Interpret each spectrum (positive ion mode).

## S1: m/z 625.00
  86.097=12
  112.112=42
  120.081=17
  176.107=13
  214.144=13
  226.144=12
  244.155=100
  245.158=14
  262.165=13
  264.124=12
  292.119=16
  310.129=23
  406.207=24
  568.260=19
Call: Reads as inorganic or metal-containing ion. A better scan would help confirm this. Eluted at 132 s.

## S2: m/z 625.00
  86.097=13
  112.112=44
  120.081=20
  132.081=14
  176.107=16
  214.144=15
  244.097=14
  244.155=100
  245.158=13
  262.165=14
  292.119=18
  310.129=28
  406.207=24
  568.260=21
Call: Reads as inorganic or metal-containing ion. A better scan would help confirm this. Eluted at 132 s.

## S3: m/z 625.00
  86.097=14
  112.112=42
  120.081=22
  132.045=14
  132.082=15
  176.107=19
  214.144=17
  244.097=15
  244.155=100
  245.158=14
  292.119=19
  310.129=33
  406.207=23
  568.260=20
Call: Reads as inorganic or metal-containing ion. A better scan would help confirm this. Eluted at 133 s.

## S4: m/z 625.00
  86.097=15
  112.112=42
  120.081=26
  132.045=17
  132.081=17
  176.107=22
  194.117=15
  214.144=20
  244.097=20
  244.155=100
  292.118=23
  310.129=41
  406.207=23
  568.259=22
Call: Reads as inorganic or metal-containing ion. A better scan would help confirm this. Eluted at 133 s.

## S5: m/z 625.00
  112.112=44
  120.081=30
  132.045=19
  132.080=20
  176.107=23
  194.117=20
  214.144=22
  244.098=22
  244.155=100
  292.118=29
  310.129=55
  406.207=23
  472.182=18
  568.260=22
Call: Reads as inorganic or metal-containing ion. A better scan would help confirm this. Eluted at 133 s.

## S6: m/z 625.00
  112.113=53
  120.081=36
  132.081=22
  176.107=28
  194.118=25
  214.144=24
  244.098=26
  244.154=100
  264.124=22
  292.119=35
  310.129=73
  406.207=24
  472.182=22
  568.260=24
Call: Reads as inorganic or metal-containing ion. A better scan would help confirm this. Eluted at 133 s.

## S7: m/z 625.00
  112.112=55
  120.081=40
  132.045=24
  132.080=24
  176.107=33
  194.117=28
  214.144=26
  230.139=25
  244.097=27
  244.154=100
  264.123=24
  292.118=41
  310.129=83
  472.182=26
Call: Reads as inorganic or metal-containing ion. A better scan would help confirm this. Eluted at 134 s.

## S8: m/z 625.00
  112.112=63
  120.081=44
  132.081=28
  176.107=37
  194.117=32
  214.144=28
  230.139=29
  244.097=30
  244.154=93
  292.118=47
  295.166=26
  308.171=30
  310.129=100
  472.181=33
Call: Reads as inorganic or metal-containing ion. A better scan would help confirm this. Eluted at 134 s.

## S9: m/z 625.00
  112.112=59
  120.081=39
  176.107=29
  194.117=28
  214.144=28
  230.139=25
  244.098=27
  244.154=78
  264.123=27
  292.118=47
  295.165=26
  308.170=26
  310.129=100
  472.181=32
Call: Reads as inorganic or metal-containing ion. A better scan would help confirm this. Eluted at 134 s.

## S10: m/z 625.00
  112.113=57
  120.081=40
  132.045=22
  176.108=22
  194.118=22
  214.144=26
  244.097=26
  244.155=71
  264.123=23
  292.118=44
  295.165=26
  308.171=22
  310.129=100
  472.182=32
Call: Reads as inorganic or metal-containing ion. A better scan would help confirm this. Eluted at 135 s.

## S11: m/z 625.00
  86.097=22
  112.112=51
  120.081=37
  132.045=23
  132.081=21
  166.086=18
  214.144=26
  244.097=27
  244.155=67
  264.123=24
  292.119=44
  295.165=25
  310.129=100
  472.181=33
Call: Reads as inorganic or metal-containing ion. A better scan would help confirm this. Eluted at 135 s.

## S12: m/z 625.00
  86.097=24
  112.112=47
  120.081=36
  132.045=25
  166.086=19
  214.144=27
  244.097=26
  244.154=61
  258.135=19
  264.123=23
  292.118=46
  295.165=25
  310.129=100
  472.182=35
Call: Reads as inorganic or metal-containing ion. A better scan would help confirm this. Eluted at 135 s.

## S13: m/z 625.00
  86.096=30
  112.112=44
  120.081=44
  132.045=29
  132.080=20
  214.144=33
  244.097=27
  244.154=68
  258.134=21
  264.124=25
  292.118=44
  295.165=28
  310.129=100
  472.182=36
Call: Reads as inorganic or metal-containing ion. A better scan would help confirm this. Eluted at 135 s.

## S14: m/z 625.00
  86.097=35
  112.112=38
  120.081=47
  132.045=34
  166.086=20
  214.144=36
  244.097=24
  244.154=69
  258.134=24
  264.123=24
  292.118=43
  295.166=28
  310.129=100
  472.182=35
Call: Reads as inorganic or metal-containing ion. A better scan would help confirm this. Eluted at 136 s.

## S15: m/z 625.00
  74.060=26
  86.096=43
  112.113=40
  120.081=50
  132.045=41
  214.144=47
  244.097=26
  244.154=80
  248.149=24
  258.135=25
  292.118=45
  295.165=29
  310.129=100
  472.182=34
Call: Reads as inorganic or metal-containing ion. A better scan would help confirm this. Eluted at 136 s.

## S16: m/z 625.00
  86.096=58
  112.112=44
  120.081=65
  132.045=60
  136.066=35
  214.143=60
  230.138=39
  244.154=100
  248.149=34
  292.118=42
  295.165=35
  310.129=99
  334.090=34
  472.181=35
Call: Reads as inorganic or metal-containing ion. A better scan would help confirm this. Eluted at 136 s.

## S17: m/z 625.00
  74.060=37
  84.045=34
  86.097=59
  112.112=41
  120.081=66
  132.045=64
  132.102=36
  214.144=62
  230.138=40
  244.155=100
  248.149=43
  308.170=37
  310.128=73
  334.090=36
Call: Reads as inorganic or metal-containing ion. A better scan would help confirm this. Eluted at 136 s.

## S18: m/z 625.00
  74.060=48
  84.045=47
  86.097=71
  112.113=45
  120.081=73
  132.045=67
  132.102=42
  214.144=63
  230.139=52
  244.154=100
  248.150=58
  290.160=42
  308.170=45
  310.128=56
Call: Reads as inorganic or metal-containing ion. A better scan would help confirm this. Eluted at 137 s.

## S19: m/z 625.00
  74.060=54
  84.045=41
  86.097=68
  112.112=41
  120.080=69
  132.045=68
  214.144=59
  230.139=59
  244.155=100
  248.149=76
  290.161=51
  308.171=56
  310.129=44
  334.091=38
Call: Reads as inorganic or metal-containing ion. A better scan would help confirm this. Eluted at 137 s.

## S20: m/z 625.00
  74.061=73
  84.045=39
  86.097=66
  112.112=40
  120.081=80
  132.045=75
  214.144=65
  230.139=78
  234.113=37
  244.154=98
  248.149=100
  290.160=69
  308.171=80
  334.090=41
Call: Reads as inorganic or metal-containing ion. A better scan would help confirm this. Eluted at 137 s.

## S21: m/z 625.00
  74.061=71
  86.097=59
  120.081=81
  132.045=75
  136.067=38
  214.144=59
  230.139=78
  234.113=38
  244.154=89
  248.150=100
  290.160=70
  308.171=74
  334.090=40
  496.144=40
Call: Reads as inorganic or metal-containing ion. A better scan would help confirm this. Eluted at 138 s.

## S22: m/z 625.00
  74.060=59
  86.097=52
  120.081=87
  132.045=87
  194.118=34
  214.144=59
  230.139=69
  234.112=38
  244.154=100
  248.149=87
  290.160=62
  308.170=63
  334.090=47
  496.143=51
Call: Reads as inorganic or metal-containing ion. A better scan would help confirm this. Eluted at 138 s.

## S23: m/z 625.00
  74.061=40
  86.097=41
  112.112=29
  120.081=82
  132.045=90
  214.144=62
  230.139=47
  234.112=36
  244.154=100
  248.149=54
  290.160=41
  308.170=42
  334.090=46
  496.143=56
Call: Reads as inorganic or metal-containing ion. A better scan would help confirm this. Eluted at 138 s.

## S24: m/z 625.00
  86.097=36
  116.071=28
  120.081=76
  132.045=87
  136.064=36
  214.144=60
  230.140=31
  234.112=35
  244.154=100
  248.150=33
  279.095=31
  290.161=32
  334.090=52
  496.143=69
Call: Reads as inorganic or metal-containing ion. A better scan would help confirm this. Eluted at 138 s.

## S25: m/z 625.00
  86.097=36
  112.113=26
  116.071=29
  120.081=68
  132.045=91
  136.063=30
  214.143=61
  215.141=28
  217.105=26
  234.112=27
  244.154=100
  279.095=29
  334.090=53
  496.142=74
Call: Reads as inorganic or metal-containing ion. A better scan would help confirm this. Eluted at 139 s.

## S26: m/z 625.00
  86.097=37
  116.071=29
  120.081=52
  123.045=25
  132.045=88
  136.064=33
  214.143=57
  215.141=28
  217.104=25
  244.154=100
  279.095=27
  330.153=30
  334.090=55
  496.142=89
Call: Reads as inorganic or metal-containing ion. A better scan would help confirm this. Eluted at 139 s.

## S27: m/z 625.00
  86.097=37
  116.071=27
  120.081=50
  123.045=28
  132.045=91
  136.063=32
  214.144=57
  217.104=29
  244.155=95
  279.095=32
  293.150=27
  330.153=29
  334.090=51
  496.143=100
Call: Reads as inorganic or metal-containing ion. A better scan would help confirm this. Eluted at 139 s.

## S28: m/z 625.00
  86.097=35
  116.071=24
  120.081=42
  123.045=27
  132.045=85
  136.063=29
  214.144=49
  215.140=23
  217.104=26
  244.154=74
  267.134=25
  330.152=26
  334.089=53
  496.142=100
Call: Reads as inorganic or metal-containing ion. A better scan would help confirm this. Eluted at 139 s.

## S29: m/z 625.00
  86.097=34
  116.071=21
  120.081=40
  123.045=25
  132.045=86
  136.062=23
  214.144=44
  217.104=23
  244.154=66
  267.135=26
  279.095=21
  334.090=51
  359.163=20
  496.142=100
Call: Reads as inorganic or metal-containing ion. A better scan would help confirm this. Eluted at 140 s.

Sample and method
Source given for the study: cover crops
Study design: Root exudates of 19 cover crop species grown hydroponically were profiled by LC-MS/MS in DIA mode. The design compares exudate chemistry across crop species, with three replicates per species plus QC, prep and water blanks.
Setting: hydroponic
Method: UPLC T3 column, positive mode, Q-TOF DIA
Material: root exudate
Title: CoverCrop RootExudates LCMS/MS DIA
Keywords: cover crops, root exudates
